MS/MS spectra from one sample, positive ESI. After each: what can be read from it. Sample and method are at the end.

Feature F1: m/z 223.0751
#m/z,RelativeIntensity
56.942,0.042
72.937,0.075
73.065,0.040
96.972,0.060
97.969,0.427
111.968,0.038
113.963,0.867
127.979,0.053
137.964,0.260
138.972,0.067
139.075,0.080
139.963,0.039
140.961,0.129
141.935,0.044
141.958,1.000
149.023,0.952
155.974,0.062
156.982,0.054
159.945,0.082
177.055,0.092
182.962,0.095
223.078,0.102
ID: Ion C15H11O2+, likely [M+H]+ of C15H10O2; structure open. Much of the strong signal is not assigned to this ion. Eluted at 660 s.

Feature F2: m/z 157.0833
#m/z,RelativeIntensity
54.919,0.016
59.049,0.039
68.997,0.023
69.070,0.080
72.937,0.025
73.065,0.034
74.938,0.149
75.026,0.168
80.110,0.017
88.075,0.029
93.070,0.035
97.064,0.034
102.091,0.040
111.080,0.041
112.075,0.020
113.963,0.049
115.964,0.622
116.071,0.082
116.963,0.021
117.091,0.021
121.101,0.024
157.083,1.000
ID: By mass alone: 116.071 C5H10NO2+, 59.049 C3H7O+. No formula scored well. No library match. Eluted at 660 s.

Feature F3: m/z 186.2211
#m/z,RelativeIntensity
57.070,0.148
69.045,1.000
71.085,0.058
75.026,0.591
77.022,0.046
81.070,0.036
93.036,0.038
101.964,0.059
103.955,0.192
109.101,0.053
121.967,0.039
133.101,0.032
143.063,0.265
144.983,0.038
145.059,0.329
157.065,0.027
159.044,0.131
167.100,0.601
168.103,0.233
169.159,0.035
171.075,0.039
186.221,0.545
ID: By mass alone: 71.085 C5H11+, 57.070 C4H9+. No formula scored well. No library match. Eluted at 660 s.

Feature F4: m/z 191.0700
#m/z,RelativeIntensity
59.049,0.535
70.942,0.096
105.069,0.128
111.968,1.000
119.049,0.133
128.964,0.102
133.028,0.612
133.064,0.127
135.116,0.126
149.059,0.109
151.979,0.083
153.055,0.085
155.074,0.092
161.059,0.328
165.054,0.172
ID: Best ion formula, uncertain: C11H11O3+. Confidence 0.81. Eluted at 661 s.
Annotated peaks: 165.054: C9H9O3+ (C2H2 lost) | 161.059: C10H9O2+ (CH2O lost) | 153.055: C8H9O3+ (C3H2 lost) | 149.059: C9H9O2+ (C2H2O lost) | 133.064: C9H9O+ (C2H2O2 lost) | 133.028: C8H5O2+ (C3H6O lost) | 119.049: C8H7O+ (C3H4O2 lost) | 105.069: C8H9+ (C3H2O3 lost) | 59.049: C3H7O+

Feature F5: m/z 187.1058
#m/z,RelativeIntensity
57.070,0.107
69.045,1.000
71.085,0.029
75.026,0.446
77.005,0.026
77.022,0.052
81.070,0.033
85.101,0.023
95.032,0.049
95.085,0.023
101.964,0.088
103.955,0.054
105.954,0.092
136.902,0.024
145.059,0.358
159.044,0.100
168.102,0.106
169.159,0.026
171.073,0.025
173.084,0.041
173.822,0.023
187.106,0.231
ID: Best ion formula, uncertain: C8H15N2O3+. This spectrum alone may not be enough to confirm it. Confidence 0.64. Eluted at 663 s.
Annotated peaks: 187.106: precursor | 77.022: C2H5O3+ | 69.045: C3H5N2+ | 57.070: C4H9+

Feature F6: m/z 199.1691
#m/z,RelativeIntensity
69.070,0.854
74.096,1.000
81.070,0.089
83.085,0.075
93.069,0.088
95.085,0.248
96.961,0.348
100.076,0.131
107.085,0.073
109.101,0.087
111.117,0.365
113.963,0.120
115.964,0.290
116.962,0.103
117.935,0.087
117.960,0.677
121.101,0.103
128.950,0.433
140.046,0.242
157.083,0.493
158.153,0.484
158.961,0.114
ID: Ion C12H23O2+, likely [M+H]+ of C12H22O2; structure open. Much of the strong signal is not assigned to this ion. Eluted at 663 s.

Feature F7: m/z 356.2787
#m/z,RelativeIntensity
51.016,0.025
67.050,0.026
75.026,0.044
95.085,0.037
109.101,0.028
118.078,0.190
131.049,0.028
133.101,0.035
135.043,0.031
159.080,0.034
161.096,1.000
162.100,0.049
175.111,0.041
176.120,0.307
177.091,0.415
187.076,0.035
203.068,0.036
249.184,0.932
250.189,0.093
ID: [M+NH4]+ of C20H34O4; best candidate, uncertain: 1,4-bis(2-tert-butylperoxypropan-2-yl)benzene, CC(C)(C)OOC(C)(C)c1ccc(C(C)(C)OOC(C)(C)C)cc1. Confidence 0.57. Eluted at 664 s.
Ranked candidates for C20H34O4 [M+NH4]+: 1,4-bis(2-tert-butylperoxypropan-2-yl)benzene, CC(C)(C)OOC(C)(C)c1ccc(C(C)(C)OOC(C)(C)C)cc1 (57%) | something else (43%)
Annotated peaks: 177.091: C11H13O2+ | 175.111: C12H15O+ | 161.096: C11H13O+

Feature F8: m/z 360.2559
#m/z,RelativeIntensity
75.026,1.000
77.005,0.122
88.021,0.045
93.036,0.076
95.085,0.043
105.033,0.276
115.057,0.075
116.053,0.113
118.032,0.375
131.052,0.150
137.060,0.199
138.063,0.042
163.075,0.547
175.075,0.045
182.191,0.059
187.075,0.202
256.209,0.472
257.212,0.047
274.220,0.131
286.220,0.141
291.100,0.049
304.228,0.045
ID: Formula candidates: C19H38NO3S+ (score 0.72, explains 97%). Top candidate: [M+H]+ of C19H37NO3S. Under C19H38NO3S+: assigned ions: 304.228 C16H34NO2S+, 286.220 C16H32NOS+, 274.220 C15H32NOS+, 256.209 C15H30NS+, 182.191 C12H24N+, 163.075 C10H11O2+, 137.060 C8H9O2+, 131.052 C6H11OS+, 118.032 C4H8NOS+, 116.053 C5H10NS+, 115.057 C6H11S+, 105.033 C7H5O+, 95.085 C7H11+, 93.036 C3H9OS+, 88.021 C3H6NS+, 77.005 C2H5OS+, 75.026 C3H7S+. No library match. Eluted at 664 s.

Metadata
Organisms in the study include: Bacteria, Fungi
Mass spectrometer: Q Exactive Plus
Extract: 50% methanol soak
Material: wood shavings extract
Method: reverse phase LC-MS/MS, Q Exactive Plus
Data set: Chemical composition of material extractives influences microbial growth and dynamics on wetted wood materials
